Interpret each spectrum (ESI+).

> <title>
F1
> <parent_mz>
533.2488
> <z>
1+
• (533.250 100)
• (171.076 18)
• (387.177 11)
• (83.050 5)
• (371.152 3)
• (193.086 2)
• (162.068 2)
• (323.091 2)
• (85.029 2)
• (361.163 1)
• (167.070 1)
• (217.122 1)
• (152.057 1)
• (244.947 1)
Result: Low-mass fragments fit 171.076 C7H11N2O3+, 85.029 C4H5O2+, 83.050 C5H7O+. RT 294 s.

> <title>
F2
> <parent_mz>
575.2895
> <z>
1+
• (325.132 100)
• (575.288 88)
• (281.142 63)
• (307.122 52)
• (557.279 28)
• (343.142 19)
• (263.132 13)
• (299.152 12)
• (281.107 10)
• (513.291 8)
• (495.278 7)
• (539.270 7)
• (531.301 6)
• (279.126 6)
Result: Candidate ion formulas, none certain: C29H43N4O6S+ (96% of fragment height); C28H47O10S+ (92% of fragment height). Neutral losses: H2O to 557.279. RT 289 s.

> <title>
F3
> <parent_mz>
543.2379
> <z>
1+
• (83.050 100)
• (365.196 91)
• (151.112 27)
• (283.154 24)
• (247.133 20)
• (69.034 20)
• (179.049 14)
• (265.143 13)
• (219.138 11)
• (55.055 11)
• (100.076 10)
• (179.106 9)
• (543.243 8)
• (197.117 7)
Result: Ion formula probably C24H40NaO12+. This scan alone may not settle the call. RT 302 s.
Peak formulas, by exact mass: m/z 543.243 precursor; m/z 365.196 C20H29O6+ (loss of C4H11NaO6); m/z 283.154 C15H23O5+; m/z 265.143 C15H21O4+; m/z 247.133 C15H19O3+; m/z 219.138 C14H19O2+; m/z 197.117 C11H17O3+; m/z 179.106 C11H15O2+; m/z 179.049 C13H7O+; m/z 151.112 C10H15O+; m/z 83.050 C5H7O+; m/z 69.034 C4H5O+; m/z 55.055 C4H7+

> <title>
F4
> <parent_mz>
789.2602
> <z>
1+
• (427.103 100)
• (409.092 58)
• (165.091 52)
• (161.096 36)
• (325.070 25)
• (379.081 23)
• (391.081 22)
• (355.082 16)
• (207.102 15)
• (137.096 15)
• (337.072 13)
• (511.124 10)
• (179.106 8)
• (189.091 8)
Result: Ion formula probably C38H45O18+. RT 307 s.
Peak formulas, by exact mass: m/z 511.124 C26H23O11+; m/z 427.103 C22H19O9+; m/z 409.092 C22H17O8+; m/z 391.081 C22H15O7+; m/z 379.081 C21H15O7+; m/z 355.082 C19H15O7+; m/z 337.072 C19H13O6+; m/z 325.070 C18H13O6+; m/z 207.102 C12H15O3+; m/z 189.091 C12H13O2+; m/z 179.106 C11H15O2+; m/z 165.091 C10H13O2+; m/z 161.096 C11H13O+; m/z 137.096 C9H13O+

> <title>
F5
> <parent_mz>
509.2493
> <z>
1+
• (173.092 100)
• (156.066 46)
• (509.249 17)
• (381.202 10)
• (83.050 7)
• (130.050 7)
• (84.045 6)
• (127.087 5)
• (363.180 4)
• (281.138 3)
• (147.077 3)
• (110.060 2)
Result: Ion formula probably C25H37N2O9+. RT 294 s.
Peak formulas, by exact mass: m/z 509.249 precursor; m/z 381.202 C19H29N2O6+ (loss of C6H8O3); m/z 363.180 C20H27O6+ (loss of C5H10N2O3); m/z 173.092 C7H13N2O3+; m/z 156.066 C7H10NO3+; m/z 130.050 C5H8NO3+; m/z 127.087 C6H11N2O+; m/z 84.045 C4H6NO+; m/z 83.050 C5H7O+

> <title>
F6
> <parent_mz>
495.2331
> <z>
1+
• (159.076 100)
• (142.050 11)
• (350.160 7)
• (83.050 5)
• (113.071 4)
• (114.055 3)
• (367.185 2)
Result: Candidate ion formulas, none certain: C24H35N2O9+ (82% of fragment height). Low-mass fragments fit 159.076 C6H11N2O3+, 142.050 C6H8NO3+. RT 292 s.

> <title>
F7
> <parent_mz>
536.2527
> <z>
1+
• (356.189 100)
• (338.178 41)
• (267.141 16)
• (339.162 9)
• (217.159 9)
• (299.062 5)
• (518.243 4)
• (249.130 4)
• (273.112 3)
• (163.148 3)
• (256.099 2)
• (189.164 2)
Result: Neutral losses: C6H12O6 to 356.189. RT 277 s.

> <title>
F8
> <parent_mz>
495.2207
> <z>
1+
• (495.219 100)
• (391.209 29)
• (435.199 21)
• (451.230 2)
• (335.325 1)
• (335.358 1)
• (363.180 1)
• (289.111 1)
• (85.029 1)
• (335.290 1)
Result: Ion formula probably C23H36NaO10+. RT 308 s.
Peak formulas, by exact mass: m/z 495.219 precursor; m/z 451.230 C22H36NaO8+ (loss of CO2); m/z 435.199 C21H32NaO8+ (loss of C2H4O2); m/z 391.209 C20H32NaO6+ (loss of C3H4O4)

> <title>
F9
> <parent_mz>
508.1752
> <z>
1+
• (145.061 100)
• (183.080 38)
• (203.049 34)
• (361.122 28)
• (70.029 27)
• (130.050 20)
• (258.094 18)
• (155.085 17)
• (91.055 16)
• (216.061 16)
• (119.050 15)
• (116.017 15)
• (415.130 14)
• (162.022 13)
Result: C23H30N3O8S+; most likely C23H29N3O8S as [M+H]+. No structure assigned. Likely class: Carboxylic acids and derivatives. RT 276 s.
Peak formulas, by exact mass: m/z 361.122 C18H21N2O4S+ (loss of C5H9NO4); m/z 162.022 C5H8NO3S+; m/z 155.085 C12H11+; m/z 145.061 C5H9N2O3+; m/z 130.050 C5H8NO3+; m/z 119.050 C8H7O+; m/z 116.017 C4H6NOS+; m/z 91.055 C7H7+; m/z 70.029 C3H4NO+

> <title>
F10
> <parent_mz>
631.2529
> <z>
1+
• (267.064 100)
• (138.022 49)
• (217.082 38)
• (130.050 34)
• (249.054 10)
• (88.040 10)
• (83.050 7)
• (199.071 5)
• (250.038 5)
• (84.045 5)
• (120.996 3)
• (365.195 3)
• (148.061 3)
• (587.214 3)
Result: Candidate ion formulas, none certain: C28H43N2O12S+ (100% of fragment height). Low-mass fragments fit 130.050 C5H8NO3+, 88.040 C3H6NO2+, 83.050 C5H7O+. RT 292 s.

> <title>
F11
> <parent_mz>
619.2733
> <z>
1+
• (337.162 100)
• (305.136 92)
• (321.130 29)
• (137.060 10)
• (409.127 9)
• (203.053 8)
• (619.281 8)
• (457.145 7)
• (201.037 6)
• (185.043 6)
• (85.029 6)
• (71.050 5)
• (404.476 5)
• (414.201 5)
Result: Ion formula probably C33H39N4O8+. This scan alone may not settle the call. RT 281 s.
Peak formulas, by exact mass: m/z 619.281 precursor; m/z 457.145 C31H21O4+ (loss of C2H18N4O4); m/z 414.201 C22H28N3O5+; m/z 337.162 C13H25N2O8+; m/z 321.130 C12H21N2O8+; m/z 305.136 C12H21N2O7+; m/z 137.060 C8H9O2+; m/z 85.029 C4H5O2+; m/z 71.050 C4H7O+

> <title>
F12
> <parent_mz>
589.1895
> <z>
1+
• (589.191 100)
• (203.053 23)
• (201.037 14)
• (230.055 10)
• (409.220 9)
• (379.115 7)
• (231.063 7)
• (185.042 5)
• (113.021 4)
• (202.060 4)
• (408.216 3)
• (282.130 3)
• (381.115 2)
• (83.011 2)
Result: C27H34NaO13+; most likely C27H34O13 as [M+Na]+. No structure assigned. RT 287 s.
Peak formulas, by exact mass: m/z 589.191 precursor; m/z 408.216 C22H32O7+•; m/z 381.115 C16H22NaO9+; m/z 379.115 C20H20NaO6+; m/z 231.063 C11H12NaO4+; m/z 230.055 C11H11NaO4+•; m/z 203.053 C6H12NaO6+; m/z 202.060 C10H11NaO3+•; m/z 201.037 C6H10NaO6+; m/z 185.042 C6H10NaO5+; m/z 113.021 C3H6NaO3+; m/z 83.011 C2H4NaO2+

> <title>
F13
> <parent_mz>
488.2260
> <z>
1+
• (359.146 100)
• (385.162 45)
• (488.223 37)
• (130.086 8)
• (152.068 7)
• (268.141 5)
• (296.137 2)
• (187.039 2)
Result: Ion formula probably C24H35NNaO8+. RT 296 s.
Peak formulas, by exact mass: m/z 488.223 precursor; m/z 385.162 C20H26NaO6+ (loss of C4H9NO2); m/z 359.146 C18H24NaO6+ (loss of C6H11NO2); m/z 152.068 C6H11NNaO2+; m/z 130.086 C6H12NO2+

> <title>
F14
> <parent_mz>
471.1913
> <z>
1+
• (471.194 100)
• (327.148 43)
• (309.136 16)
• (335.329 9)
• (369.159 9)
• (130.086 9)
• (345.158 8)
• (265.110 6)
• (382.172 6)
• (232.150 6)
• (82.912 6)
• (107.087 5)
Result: Ion formula probably C28H27N2O5+. This ion alone may not settle the call. RT 301 s.
Peak formulas, by exact mass: m/z 471.194 precursor; m/z 369.159 C24H21N2O2+ (loss of C4H6O3); m/z 345.158 C22H21N2O2+ (loss of C6H6O3); m/z 327.148 C19H21NO4+•; m/z 309.136 C19H19NO3+•; m/z 265.110 C17H15NO2+•; m/z 130.086 C6H12NO2+

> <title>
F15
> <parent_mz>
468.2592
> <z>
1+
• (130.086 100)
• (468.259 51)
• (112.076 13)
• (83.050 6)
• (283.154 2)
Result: Ion formula probably C24H38NO8+. RT 298 s.
Peak formulas, by exact mass: m/z 468.259 precursor; m/z 130.086 C6H12NO2+; m/z 112.076 C6H10NO+; m/z 83.050 C5H7O+

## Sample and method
Source: Ratibida pinnata
Instrument: Orbitrap Fusion
This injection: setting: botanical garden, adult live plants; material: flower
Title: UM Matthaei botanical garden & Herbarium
